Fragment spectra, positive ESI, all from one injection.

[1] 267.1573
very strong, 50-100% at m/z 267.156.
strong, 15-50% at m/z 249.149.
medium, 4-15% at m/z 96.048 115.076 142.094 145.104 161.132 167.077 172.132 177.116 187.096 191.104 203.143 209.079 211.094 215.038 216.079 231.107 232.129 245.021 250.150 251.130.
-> Tentative composition C15H23O4+. Retention 158 s.

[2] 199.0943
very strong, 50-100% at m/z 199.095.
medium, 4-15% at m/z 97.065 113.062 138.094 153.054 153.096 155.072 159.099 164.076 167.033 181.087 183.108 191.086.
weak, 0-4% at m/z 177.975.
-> Tentative composition C9H12N4Na+. Another ion of the same compound would help confirm this. Retention 162 s.

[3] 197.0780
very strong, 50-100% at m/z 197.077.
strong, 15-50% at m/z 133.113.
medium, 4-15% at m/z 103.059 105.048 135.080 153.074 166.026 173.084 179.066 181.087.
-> Composition C8H14NaO4+; not identified further. Another ion of the same compound would help confirm this. Retention 160 s.

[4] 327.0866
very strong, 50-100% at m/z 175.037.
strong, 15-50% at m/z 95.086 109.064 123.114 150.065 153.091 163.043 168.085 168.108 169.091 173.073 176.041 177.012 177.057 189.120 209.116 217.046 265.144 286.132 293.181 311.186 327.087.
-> Tentative composition C18H15O6+. This scan alone may not settle the call. Some main peaks are unassigned, so the spectrum may be mixed. Retention 161 s.

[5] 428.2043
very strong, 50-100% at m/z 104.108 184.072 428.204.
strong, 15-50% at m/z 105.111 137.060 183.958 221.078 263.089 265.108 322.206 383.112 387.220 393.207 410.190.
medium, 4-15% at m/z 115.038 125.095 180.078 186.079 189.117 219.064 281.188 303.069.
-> A weak lead: LPC 9:1;O2, C17H34NO9P, [M+H]+. This scan alone may not settle the call. Estimated probability 0.68. Retention 158 s.
Peaks: m/z 104.108 C5H14NO+; m/z 115.038 C5H7O3+; m/z 125.095 C8H13O+; m/z 137.060 C8H9O2+; m/z 180.078 C6H15NO3P+; m/z 184.072 C5H15NO4P+; m/z 221.078 C12H13O4+; m/z 265.108 C14H17O5+ loss of C3H18NO4P; m/z 281.188 C13H30O4P+ loss of C4H5NO5; m/z 410.190 C17H33NO8P+ loss of H2O; m/z 428.204 C17H35NO9P+ precursor

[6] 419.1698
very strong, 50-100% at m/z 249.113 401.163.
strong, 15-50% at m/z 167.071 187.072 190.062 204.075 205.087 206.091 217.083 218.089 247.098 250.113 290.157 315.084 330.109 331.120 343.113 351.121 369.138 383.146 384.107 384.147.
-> [M+H]+ of C22H26O8; probably syringaresinol, COc1cc(C2OCC3C(c4cc(OC)c(O)c(OC)c4)OCC23)cc(OC)c1O or a near isomer. Estimated probability 0.85. Retention 164 s.
Ranked candidates for C22H26O8 [M+H]+: syringaresinol, COc1cc(C2OCC3C(c4cc(OC)c(O)c(OC)c4)OCC23)cc(OC)c1O (0.34); something else (0.66)
Peaks: m/z 167.071 C9H11O3+; m/z 205.087 C12H13O3+; m/z 247.098 C14H15O4+ loss of C8H12O4; m/z 249.113 C14H17O4+ loss of C8H10O4; m/z 315.084 C17H15O6+ loss of C5H12O2; m/z 331.120 C18H19O6+ loss of C4H8O2; m/z 351.121 C21H19O5+ loss of CH8O3; m/z 369.138 C21H21O6+ loss of CH6O2; m/z 383.146 C22H23O6+ loss of 2 H2O; m/z 401.163 C22H25O7+ loss of H2O

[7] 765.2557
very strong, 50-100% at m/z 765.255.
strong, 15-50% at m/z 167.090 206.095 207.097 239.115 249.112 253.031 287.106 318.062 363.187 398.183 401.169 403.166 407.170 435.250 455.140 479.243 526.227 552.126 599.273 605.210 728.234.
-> [M+Na]+ of C34H46O18; a weak lead is Eleutheroside E, COc1cc(C2OCC3C(c4cc(OC)c(OC5OC(CO)C(O)C(O)C5O)c(OC)c4)OCC23)cc(OC)c1OC1OC(CO)C(O)C(O)C1O or something close to it. This scan alone may not settle the call. Estimated probability 0.57. Retention 164 s.
Ranked candidates for C34H46O18 [M+Na]+: Eleutheroside E, COc1cc(C2OCC3C(c4cc(OC)c(OC5OC(CO)C(O)C(O)C5O)c(OC)c4)OCC23)cc(OC)c1OC1OC(CO)C(O)C(O)C1O (0.25); something else (0.75)
Peaks: m/z 167.090 C6H15O5+; m/z 239.115 C9H19O7+; m/z 765.255 C34H46NaO18+ precursor

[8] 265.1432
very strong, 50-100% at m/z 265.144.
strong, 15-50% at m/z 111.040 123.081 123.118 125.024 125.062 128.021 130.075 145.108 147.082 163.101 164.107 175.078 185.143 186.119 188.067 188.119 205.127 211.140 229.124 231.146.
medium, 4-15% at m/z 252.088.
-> Tentative composition C15H21O4+. This scan alone may not settle the call. Some main peaks are unassigned, so the spectrum may be mixed. Retention 154 s.

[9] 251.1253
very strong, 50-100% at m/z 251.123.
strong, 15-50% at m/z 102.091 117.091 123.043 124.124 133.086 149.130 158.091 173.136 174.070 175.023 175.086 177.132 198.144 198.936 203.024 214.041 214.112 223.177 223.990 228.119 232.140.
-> No formula scored well. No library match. Retention 158 s.

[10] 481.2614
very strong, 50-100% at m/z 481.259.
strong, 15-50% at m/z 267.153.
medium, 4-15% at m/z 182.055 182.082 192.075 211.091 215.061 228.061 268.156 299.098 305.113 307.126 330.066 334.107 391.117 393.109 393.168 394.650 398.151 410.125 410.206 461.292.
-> Tentative composition C20H42NaO11+. Another ion of the same compound would help confirm this. Retention 162 s.

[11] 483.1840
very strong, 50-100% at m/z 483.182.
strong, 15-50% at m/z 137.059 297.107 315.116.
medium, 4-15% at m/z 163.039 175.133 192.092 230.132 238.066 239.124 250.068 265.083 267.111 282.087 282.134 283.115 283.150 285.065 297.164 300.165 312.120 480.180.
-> C21H32NaO11+; most likely C21H32O11 as [M+Na]+. No structure assigned. Another ion of the same compound would help confirm this. Estimated probability 0.80. Retention 157 s.
Peaks: m/z 163.039 C9H7O3+; m/z 175.133 C9H19O3+; m/z 239.124 C11H20NaO4+; m/z 283.150 C13H24NaO5+; m/z 297.164 C14H26NaO5+ loss of C7H6O6; m/z 483.182 C21H32NaO11+ precursor

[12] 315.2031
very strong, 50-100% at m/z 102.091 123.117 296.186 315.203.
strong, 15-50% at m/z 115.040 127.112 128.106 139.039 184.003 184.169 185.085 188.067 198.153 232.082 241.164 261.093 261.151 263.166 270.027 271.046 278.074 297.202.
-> Tentative formulas, best first: C14H27N4O4+ (score 0.08, explains 65%). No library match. Retention 155 s.

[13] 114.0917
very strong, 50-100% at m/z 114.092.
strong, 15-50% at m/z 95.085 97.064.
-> Tentative composition C6H12NO+. Retention 158 s.

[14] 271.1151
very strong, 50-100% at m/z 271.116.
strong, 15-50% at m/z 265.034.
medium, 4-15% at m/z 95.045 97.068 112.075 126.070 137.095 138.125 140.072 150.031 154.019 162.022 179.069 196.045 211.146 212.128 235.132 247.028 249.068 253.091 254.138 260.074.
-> Tentative composition C11H20NaO6+. Another ion of the same compound would help confirm this. Some main peaks are unassigned, so the spectrum may be mixed. Retention 159 s.

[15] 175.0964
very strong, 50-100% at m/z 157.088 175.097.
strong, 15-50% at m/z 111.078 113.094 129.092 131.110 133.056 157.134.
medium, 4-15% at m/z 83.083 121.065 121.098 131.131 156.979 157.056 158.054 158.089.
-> Composition C8H15O4+; not identified further. This scan alone may not settle the call. Retention 161 s.

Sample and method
Source given for the study: Homo sapiens
Mass spectrometer: maXis
Sample: material: shirt swab; time: Week 8; method: reverse phase C18, positive ESI, Maxis Impact II
Dataset: Lululemon clothes study
